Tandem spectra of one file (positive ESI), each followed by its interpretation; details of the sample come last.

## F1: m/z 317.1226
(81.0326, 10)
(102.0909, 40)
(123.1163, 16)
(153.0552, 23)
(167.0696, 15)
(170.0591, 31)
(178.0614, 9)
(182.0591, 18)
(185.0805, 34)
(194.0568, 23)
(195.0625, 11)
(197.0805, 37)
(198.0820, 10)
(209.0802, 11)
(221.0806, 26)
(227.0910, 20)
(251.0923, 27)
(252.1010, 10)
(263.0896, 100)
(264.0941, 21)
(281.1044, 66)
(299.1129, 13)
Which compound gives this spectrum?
C14H21O8+; most likely C14H20O8 as [M+H]+. No structure assigned. Observed at 1.9 min.

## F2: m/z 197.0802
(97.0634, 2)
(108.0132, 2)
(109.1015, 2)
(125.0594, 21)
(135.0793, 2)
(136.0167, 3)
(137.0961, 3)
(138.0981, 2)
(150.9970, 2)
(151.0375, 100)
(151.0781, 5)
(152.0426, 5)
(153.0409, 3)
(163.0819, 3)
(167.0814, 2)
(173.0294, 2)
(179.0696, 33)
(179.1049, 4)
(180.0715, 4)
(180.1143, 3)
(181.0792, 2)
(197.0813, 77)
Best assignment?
C10H13O4+; most likely C10H12O4 as [M+H]+. No structure assigned. A better scan would help confirm this. Confidence 0.91. Observed at 1.9 min.
Candidates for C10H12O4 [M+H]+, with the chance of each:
- 0.31 beta-Hydroxypropiovanillone, COc1cc(C(=O)CCO)ccc1O
- 0.07 Ethyl vanillate, CCOC(=O)c1ccc(O)c(OC)c1
- 0.03 2,4'-dihydroxy-3'-methoxypropiophenone, COc1cc(C(=O)C(C)O)ccc1O
- 0.59 other
Peaks:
- 125.0594 C7H9O2+
- 151.0375 C8H7O3+
- 179.0696 C10H11O3+
- 197.0813 precursor

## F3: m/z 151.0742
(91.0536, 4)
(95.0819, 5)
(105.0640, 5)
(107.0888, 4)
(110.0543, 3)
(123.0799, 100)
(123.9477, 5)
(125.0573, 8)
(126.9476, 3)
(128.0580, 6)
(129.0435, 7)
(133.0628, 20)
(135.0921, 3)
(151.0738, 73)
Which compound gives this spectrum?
Precursor loses H2O to 133.0628, CO to 123.0799. Small ions: 123.0799 C8H11O+. Observed at 1.9 min.

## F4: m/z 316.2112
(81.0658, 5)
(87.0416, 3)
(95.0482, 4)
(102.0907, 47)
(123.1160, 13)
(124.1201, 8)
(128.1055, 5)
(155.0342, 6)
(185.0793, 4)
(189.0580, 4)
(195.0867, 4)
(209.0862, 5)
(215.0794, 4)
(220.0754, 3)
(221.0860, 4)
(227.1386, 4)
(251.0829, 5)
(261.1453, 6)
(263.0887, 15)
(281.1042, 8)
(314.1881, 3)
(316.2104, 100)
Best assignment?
C16H30NO5+; most likely C16H29NO5 as [M+H]+. No structure assigned. A better scan would help confirm this. Confidence 0.71. Observed at 1.9 min.
Candidates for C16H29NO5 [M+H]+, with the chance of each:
- 0.15 COC(=O)CCC(=O)OCCN1C(C)(C)CC(O)CC1(C)C
- 0.85 other
Peaks:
- 95.0482 C6H7O+
- 102.0907 C5H12NO+
- 123.1160 C9H15+
- 155.0342 C7H7O4+
- 185.0793 C9H13O4+
- 316.2104 precursor

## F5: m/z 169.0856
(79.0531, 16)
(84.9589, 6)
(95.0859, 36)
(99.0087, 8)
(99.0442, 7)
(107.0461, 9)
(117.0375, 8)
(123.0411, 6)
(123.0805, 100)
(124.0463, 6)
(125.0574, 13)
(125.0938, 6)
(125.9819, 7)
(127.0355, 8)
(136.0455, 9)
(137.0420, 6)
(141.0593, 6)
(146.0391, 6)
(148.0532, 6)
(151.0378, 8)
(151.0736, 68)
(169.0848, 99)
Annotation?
C9H13O3+; most likely C9H12O3 as [M+H]+. No structure assigned. Confidence 0.82. Observed at 1.9 min.
Peaks:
- 79.0531 C6H7+
- 95.0859 C7H11+
- 99.0442 C5H7O2+
- 123.0805 C8H11O+
- 169.0848 precursor

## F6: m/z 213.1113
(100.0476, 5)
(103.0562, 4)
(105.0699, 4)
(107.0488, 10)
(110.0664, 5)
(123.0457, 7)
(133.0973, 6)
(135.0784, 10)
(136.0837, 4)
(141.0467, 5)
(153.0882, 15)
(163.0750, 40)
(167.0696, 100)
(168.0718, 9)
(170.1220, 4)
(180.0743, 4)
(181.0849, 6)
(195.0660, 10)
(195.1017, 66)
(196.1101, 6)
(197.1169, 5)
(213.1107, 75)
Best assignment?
Tentatively 4-(3-hydroxypropyl)-2,6-dimethoxyphenol, COc1cc(CCCO)cc(OC)c1O (C11H16O4, [M+H]+). Likely class: Phenols. Confidence 0.54. Observed at 1.9 min.
Candidates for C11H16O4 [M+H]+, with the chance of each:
- 0.54 4-(3-hydroxypropyl)-2,6-dimethoxyphenol, COc1cc(CCCO)cc(OC)c1O
- 0.46 other
Peaks:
- 105.0699 C8H9+
- 107.0488 C7H7O+
- 163.0750 C10H11O2+
- 167.0696 C9H11O3+
- 181.0849 C10H13O3+
- 195.1017 C11H15O3+
- 213.1107 precursor

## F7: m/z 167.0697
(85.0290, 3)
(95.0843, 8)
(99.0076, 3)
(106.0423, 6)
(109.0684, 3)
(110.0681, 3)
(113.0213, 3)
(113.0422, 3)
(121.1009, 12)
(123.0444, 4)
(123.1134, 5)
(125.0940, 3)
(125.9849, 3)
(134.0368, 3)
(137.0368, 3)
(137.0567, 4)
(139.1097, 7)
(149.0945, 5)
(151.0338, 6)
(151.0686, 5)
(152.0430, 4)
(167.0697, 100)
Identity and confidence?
Ion formula probably C9H11O3+. A better scan would help confirm this. Observed at 1.9 min.

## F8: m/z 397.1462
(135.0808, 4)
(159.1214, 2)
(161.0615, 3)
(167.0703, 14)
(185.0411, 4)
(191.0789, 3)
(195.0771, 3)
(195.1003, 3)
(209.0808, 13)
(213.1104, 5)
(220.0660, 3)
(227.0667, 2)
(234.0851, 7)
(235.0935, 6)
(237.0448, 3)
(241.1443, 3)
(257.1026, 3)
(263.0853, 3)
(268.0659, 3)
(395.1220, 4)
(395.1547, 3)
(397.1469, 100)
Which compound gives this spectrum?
C17H26NaO9+; most likely C17H26O9 as [M+Na]+. No structure assigned. A better scan would help confirm this. Confidence 0.73. Observed at 2.0 min.
Peaks:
- 135.0808 C9H11O+
- 167.0703 C9H11O3+
- 185.0411 C6H10NaO5+
- 195.1003 C11H15O3+
- 209.0808 C11H13O4+
- 234.0851 C11H15NaO4+•
- 235.0935 C11H16NaO4+
- 397.1469 precursor
